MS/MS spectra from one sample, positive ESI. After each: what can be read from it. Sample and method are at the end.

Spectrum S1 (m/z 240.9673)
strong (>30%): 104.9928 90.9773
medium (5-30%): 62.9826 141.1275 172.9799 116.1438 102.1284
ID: Probably not a sample metabolite as such: salt cluster ion, C4H5O6Na4+. (p = 0.97). Eluted at 14.9 min.

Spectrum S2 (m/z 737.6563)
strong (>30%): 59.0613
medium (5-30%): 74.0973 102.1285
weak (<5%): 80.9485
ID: By mass alone: 102.1285 C6H16N+, 74.0973 C4H12N+, 59.0613 C2H7N2+. No confident formula. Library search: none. Eluted at 15.6 min.

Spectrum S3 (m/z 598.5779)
strong (>30%): 88.1127
medium (5-30%): 102.1282 73.0291 [C3H5O2+] 59.0612
ID: Ion formula probably C37H76NO4+. (p = 0.62). Eluted at 15.7 min.

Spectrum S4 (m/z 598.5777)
strong (>30%): 88.1127
medium (5-30%): 73.0292 [C3H5O2+] 102.1282
weak (<5%): 80.9486 90.9772 59.0612
ID: Ion formula probably C37H76NO4+. (p = 0.62). Eluted at 16.1 min.

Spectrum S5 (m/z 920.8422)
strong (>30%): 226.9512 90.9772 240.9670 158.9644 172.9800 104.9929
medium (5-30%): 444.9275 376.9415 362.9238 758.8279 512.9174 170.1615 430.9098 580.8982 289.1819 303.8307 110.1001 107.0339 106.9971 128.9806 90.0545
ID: By mass alone: 107.0339 C3H7O4+, 90.0545 C3H8NO2+. No confident formula. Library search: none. Eluted at 16.8 min.

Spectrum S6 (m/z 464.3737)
strong (>30%): 74.0972 [C4H12N+]
medium (5-30%): 396.9908 88.1128 [C5H14N+] 59.0612
ID: Ion formula probably C28H50NO4+. (p = 0.85). Eluted at 16.8 min.

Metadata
Organism: Homo sapiens
Preparation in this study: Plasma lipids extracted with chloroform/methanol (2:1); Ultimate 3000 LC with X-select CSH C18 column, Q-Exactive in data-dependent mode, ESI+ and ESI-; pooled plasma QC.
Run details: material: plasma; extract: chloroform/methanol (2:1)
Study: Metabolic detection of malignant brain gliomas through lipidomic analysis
Keywords: Malignant brain gliomas, Lipidomics
